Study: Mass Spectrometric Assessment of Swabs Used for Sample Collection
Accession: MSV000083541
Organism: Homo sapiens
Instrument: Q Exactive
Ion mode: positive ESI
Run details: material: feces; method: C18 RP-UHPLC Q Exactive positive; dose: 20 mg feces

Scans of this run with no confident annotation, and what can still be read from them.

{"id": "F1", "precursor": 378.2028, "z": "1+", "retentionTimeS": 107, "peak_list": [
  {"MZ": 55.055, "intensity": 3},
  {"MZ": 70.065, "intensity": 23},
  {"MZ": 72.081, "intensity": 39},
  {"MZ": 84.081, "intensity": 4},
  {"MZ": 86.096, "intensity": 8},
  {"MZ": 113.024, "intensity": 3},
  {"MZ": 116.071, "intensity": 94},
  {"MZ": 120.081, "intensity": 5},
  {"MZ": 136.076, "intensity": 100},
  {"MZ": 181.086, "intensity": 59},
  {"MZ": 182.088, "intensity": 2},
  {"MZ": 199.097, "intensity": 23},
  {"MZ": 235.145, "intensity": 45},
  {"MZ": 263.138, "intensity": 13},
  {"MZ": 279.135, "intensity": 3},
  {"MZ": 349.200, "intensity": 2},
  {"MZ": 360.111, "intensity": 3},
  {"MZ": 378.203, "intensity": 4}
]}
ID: Tentatively Tyr-Val-Pro, CC(C)C(NC(=O)C(N)Cc1ccc(O)cc1)C(=O)N1CCCC1C(=O)O or a related isomer (C19H27N3O5, [M+H]+). Class: Carboxylic acids and derivatives. Estimated probability 0.53.
Peak formulas, by exact mass: 70.065: C4H8N+; 72.081: C4H10N+; 84.081: C5H10N+; 86.096: C5H12N+; 116.071: C5H10NO2+; 120.081: C8H10N+; 136.076: C8H10NO+; 181.086: C10H13O3+; 199.097: C10H15O4+; 235.145: C13H19N2O2+; 263.138: C14H19N2O3+; 378.203: C19H28N3O5+ (precursor)
Possible structures for C19H27N3O5 [M+H]+ (probability): 30% Val-Tyr-Pro, CC(C)C(N)C(=O)NC(Cc1ccc(O)cc1)C(=O)N1CCCC1C(=O)O; 11% Tyr-Val-Pro, CC(C)C(NC(=O)C(N)Cc1ccc(O)cc1)C(=O)N1CCCC1C(=O)O; 59% other

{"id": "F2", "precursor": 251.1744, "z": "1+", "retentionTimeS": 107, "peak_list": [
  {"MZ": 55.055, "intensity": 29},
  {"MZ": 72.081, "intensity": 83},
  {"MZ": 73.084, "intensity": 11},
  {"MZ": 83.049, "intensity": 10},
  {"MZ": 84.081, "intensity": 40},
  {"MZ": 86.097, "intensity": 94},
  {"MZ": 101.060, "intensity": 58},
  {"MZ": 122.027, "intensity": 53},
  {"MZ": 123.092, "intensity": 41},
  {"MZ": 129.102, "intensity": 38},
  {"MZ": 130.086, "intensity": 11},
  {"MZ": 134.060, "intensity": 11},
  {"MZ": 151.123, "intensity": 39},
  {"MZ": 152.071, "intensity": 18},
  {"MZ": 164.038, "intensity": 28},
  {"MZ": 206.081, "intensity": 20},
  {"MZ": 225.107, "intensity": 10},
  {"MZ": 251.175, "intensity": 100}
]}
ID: Best ion formula, uncertain: C14H23N2O2+. Estimated probability 0.57.
Peak formulas, by exact mass: 55.055: C4H7+; 72.081: C4H10N+; 83.049: C5H7O+; 84.081: C5H10N+; 86.097: C5H12N+; 101.060: C5H9O2+; 123.092: C7H11N2+; 129.102: C6H13N2O+; 130.086: C6H12NO2+; 134.060: C8H8NO+; 151.123: C9H15N2+; 152.071: C8H10NO2+ loss of C6H13N; 251.175: C14H23N2O2+ (precursor)

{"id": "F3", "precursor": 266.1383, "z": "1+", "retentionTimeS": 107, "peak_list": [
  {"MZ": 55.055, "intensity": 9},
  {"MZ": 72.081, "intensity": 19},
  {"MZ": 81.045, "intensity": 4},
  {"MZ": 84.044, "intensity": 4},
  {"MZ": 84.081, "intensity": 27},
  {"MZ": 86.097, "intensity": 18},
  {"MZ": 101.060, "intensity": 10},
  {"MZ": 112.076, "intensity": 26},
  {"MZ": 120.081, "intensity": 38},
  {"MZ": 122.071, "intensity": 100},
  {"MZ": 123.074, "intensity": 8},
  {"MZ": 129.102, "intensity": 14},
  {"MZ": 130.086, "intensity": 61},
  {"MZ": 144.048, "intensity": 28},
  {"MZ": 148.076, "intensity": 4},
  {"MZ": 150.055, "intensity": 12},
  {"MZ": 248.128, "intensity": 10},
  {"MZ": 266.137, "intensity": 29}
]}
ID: Best ion formula, uncertain: C14H20NO4+. Estimated probability 0.79.
Peak formulas, by exact mass: 55.055: C4H7+; 72.081: C4H10N+; 84.081: C5H10N+; 86.097: C5H12N+; 101.060: C5H9O2+; 112.076: C6H10NO+; 120.081: C8H10N+; 130.086: C6H12NO2+; 148.076: C9H10NO+; 150.055: C8H8NO2+; 248.128: C14H18NO3+ loss of H2O; 266.137: C14H20NO4+ (precursor)

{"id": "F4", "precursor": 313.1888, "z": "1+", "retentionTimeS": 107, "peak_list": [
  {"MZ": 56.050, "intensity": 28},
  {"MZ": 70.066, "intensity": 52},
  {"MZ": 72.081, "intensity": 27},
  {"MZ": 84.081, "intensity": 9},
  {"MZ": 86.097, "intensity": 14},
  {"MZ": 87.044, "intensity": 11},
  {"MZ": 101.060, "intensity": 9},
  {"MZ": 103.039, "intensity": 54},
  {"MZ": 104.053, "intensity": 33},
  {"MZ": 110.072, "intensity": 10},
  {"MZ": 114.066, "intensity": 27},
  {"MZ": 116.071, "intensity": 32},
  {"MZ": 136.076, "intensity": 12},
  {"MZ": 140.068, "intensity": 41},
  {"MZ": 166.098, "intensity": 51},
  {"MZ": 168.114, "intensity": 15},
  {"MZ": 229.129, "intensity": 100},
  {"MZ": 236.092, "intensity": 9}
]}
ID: Fragments with one fitting formula: 116.071 C5H10NO2+, 103.039 C4H7O3+, 87.044 C4H7O2+, 86.097 C5H12N+, 84.081 C5H10N+, 72.081 C4H10N+, 70.066 C4H8N+, 56.050 C3H6N+.

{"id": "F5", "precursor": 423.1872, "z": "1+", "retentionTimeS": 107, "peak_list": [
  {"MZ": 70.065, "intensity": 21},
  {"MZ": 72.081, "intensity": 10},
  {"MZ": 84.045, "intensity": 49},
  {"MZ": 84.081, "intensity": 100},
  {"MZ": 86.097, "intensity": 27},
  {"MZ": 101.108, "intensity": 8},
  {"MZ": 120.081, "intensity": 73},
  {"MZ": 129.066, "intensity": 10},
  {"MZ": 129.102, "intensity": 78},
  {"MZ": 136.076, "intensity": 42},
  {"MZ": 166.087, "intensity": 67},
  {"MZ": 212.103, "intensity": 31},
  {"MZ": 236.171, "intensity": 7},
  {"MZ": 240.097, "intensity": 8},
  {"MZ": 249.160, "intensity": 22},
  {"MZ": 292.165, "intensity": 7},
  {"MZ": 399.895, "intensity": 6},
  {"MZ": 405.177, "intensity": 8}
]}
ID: C19H27N4O7+; most likely C19H26N4O7 as [M+H]+. No structure assigned. Estimated probability 0.94.
Peak formulas, by exact mass: 70.065: C4H8N+; 72.081: C4H10N+; 84.045: C4H6NO+; 84.081: C5H10N+; 86.097: C5H12N+; 101.108: C5H13N2+; 120.081: C8H10N+; 129.066: C5H9N2O2+; 129.102: C6H13N2O+; 136.076: C8H10NO+; 166.087: C9H12NO2+; 212.103: C9H14N3O3+; 240.097: C10H14N3O4+; 249.160: C14H21N2O2+; 292.165: C15H22N3O3+; 405.177: C19H25N4O6+ loss of H2O
Possible structures for C19H26N4O7 [M+H]+ (probability): 27% Gln-Glu-Phe, NC(=O)CCC(N)C(=O)NC(CCC(=O)O)C(=O)NC(Cc1ccccc1)C(=O)O; 10% Glu-Gln-Phe, NC(=O)CCC(NC(=O)C(N)CCC(=O)O)C(=O)NC(Cc1ccccc1)C(=O)O; 63% other

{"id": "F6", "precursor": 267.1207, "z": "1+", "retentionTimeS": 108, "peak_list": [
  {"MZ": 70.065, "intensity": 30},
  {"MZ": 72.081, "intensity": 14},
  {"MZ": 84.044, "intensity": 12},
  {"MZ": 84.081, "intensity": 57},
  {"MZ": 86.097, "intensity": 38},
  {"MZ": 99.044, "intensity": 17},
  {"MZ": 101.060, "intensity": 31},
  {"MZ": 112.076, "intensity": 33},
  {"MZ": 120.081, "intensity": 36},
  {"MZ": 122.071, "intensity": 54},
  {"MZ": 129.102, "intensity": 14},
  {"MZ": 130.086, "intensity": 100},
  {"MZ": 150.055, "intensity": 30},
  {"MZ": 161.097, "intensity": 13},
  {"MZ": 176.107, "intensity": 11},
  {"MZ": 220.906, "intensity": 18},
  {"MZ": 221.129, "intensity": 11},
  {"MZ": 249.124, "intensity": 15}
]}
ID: Fragments with one fitting formula: 120.081 C8H10N+, 112.076 C6H10NO+, 101.060 C5H9O2+, 86.097 C5H12N+, 84.081 C5H10N+, 84.044 C4H6NO+, 72.081 C4H10N+, 70.065 C4H8N+.

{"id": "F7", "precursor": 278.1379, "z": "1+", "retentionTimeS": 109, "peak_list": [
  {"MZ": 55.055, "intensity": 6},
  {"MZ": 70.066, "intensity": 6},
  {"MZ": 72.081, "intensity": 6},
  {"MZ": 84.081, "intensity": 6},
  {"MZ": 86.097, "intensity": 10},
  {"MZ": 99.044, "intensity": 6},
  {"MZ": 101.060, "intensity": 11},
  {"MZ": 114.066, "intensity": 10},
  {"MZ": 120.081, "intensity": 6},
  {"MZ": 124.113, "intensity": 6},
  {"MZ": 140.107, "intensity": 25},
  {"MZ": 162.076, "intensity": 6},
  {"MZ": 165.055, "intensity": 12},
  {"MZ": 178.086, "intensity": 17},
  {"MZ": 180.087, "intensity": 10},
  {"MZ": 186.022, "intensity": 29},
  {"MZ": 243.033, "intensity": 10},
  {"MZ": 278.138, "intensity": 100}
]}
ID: Best ion formula, uncertain: C15H20NO4+. Estimated probability 0.59.
Peak formulas, by exact mass: 55.055: C4H7+; 70.066: C4H8N+; 72.081: C4H10N+; 84.081: C5H10N+; 86.097: C5H12N+; 99.044: C5H7O2+; 101.060: C5H9O2+; 120.081: C8H10N+; 124.113: C8H14N+; 140.107: C8H14NO+; 162.076: C6H12NO4+; 165.055: C9H9O3+; 178.086: C10H12NO2+; 278.138: C15H20NO4+ (precursor)

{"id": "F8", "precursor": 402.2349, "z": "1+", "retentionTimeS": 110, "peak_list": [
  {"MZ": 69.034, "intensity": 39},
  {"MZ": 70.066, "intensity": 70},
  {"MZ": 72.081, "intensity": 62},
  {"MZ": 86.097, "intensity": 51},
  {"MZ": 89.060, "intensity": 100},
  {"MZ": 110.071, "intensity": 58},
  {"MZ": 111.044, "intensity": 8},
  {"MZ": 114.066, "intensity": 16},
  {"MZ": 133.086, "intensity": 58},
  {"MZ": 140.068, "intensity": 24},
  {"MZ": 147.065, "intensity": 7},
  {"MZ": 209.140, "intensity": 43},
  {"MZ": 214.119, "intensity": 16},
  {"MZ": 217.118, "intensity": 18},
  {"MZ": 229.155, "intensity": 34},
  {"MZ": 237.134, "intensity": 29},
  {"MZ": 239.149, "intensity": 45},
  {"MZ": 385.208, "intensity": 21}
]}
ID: Best ion formula, uncertain: C17H32N5O6+. Estimated probability 0.57.
Peak formulas, by exact mass: 69.034: C4H5O+; 70.066: C4H8N+; 72.081: C4H10N+; 86.097: C5H12N+; 89.060: C4H9O2+; 110.071: C5H8N3+; 111.044: C6H7O2+; 114.066: C4H8N3O+; 133.086: C6H13O3+; 147.065: C6H11O4+; 214.119: C9H16N3O3+; 217.118: C9H17N2O4+; 229.155: C11H21N2O3+; 239.149: C10H23O6+; 385.208: C17H29N4O6+ loss of NH3

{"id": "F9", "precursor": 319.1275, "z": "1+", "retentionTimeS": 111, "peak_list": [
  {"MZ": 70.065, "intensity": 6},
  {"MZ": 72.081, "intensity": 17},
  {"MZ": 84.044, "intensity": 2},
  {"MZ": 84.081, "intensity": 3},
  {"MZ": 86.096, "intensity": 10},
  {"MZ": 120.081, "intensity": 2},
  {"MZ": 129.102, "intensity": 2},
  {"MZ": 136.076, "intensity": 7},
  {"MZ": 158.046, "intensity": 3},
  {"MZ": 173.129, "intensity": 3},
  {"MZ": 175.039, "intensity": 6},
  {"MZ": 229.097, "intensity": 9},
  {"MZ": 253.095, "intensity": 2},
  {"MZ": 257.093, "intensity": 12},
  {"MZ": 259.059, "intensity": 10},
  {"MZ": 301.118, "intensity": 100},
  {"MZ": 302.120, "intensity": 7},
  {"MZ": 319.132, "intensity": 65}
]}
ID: Neutral losses: H2O to 301.118. Tentative formulas, best first: C16H19N2O5+ (score 0.64, explains 92%). Top candidate: [M+H]+ of C16H18N2O5. Under C16H19N2O5+: fragment formulas: 301.118 C16H17N2O4+, 259.059 C14H11O5+, 257.093 C14H13N2O3+, 229.097 C13H13N2O2+, 175.039 C10H7O3+, 136.076 C8H10NO+, 86.096 C5H12N+, 72.081 C4H10N+, 70.065 C4H8N+.

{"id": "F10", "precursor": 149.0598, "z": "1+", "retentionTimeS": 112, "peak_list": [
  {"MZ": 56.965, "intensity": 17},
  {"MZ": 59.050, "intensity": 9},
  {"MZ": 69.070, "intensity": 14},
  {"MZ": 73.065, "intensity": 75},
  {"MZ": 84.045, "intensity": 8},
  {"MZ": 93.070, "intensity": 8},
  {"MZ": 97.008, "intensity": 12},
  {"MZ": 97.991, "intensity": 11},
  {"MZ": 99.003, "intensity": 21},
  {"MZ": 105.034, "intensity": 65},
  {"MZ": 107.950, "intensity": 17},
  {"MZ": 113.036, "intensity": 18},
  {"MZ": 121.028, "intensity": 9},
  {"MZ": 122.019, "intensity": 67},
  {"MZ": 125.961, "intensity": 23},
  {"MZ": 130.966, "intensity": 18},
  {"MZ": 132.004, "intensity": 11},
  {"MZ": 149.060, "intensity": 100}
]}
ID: Best ion formula, uncertain: C9H9O2+.

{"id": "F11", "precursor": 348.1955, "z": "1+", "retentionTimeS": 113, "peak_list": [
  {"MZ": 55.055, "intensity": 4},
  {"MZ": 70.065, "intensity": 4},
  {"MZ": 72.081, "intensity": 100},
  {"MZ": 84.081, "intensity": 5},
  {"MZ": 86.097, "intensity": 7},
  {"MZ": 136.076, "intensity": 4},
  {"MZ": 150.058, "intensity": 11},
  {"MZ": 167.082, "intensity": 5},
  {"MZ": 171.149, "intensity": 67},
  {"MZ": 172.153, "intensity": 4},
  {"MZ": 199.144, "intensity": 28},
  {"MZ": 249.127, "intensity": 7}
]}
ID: Tentatively Val-Val-Met, CSCCC(NC(=O)C(NC(=O)C(N)C(C)C)C(C)C)C(=O)O or a related isomer (C15H29N3O4S, [M+H]+). Estimated probability 0.55.
Peak formulas, by exact mass: 72.081: C4H10N+; 84.081: C5H10N+; 86.097: C5H12N+; 150.058: C5H12NO2S+; 167.082: C8H11N2O2+; 171.149: C9H19N2O+; 199.144: C10H19N2O2+; 249.127: C10H21N2O3S+ loss of C5H9NO
Possible structures for C15H29N3O4S [M+H]+ (probability): 55% Val-Val-Met, CSCCC(NC(=O)C(NC(=O)C(N)C(C)C)C(C)C)C(=O)O; 45% other

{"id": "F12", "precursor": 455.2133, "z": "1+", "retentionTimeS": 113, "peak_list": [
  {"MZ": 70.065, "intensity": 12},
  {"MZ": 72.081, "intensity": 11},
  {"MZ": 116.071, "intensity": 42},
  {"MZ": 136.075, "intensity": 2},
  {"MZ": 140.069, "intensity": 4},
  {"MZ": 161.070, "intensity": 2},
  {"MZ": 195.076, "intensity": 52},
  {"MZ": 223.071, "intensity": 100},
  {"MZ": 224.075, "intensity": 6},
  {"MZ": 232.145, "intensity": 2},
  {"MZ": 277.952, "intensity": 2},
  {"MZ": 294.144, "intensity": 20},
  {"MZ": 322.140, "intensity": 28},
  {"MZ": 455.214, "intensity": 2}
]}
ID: Fragments with one fitting formula: 116.071 C5H10NO2+, 72.081 C4H10N+, 70.065 C4H8N+. Tentative formulas, best first: C20H31N4O8+ (score 0.10, explains 91%).

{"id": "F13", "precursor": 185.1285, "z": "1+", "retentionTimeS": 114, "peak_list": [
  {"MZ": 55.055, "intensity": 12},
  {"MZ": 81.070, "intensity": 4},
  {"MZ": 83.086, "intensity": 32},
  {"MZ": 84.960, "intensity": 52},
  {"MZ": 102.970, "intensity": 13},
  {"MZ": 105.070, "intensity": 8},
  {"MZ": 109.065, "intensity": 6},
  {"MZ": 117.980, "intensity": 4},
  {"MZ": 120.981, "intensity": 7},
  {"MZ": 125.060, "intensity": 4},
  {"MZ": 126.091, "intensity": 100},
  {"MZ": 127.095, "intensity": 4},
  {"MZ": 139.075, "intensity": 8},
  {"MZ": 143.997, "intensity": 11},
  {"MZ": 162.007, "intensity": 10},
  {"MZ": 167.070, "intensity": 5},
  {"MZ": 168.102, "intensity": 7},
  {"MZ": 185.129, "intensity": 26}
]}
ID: Best ion formula, uncertain: C9H17N2O2+. This spectrum alone may not be enough to confirm it. Estimated probability 0.71.
Peak formulas, by exact mass: 55.055: C4H7+; 83.086: C6H11+; 105.070: C8H9+ loss of CH8N2O2; 109.065: C7H9O+ loss of C2H8N2O; 125.060: C7H9O2+ loss of C2H8N2; 126.091: C7H12NO+ loss of C2H5NO; 139.075: C8H11O2+ loss of CH6N2; 168.102: C9H14NO2+ loss of NH3; 185.129: C9H17N2O2+ (precursor)

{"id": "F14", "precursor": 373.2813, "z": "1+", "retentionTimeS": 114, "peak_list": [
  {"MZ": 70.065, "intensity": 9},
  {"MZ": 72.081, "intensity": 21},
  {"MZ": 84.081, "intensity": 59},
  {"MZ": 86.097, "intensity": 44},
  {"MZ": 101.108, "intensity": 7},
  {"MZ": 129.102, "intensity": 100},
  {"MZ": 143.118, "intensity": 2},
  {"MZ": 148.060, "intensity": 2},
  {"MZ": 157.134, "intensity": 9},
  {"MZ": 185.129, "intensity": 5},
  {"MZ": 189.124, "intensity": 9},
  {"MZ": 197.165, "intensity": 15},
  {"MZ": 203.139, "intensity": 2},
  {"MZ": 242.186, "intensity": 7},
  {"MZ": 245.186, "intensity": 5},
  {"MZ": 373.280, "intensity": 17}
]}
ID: Tentatively Lys-Ile-Leu, CCC(C)C(NC(=O)C(N)CCCCN)C(=O)NC(CC(C)C)C(=O)O or a related isomer (C18H36N4O4, [M+H]+). Class: Polypeptides. Estimated probability 0.52.
Peak formulas, by exact mass: 70.065: C4H8N+; 72.081: C4H10N+; 84.081: C5H10N+; 86.097: C5H12N+; 101.108: C5H13N2+; 129.102: C6H13N2O+; 157.134: C8H17N2O+; 185.129: C9H17N2O2+; 189.124: C8H17N2O3+; 197.165: C11H21N2O+; 242.186: C12H24N3O2+; 245.186: C12H25N2O3+; 373.280: C18H37N4O4+ (precursor)

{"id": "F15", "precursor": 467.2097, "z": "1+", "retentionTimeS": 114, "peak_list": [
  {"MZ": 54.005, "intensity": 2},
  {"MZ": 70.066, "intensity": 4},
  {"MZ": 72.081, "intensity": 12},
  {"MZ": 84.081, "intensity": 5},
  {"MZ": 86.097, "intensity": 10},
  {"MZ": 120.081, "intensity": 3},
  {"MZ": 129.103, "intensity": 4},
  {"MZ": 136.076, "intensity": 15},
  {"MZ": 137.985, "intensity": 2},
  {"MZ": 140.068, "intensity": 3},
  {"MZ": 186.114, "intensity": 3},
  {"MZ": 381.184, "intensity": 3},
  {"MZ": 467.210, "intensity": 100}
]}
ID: Fragments with one fitting formula: 136.076 C8H10NO+, 129.103 C6H13N2O+, 120.081 C8H10N+, 86.097 C5H12N+, 84.081 C5H10N+, 72.081 C4H10N+, 70.066 C4H8N+.
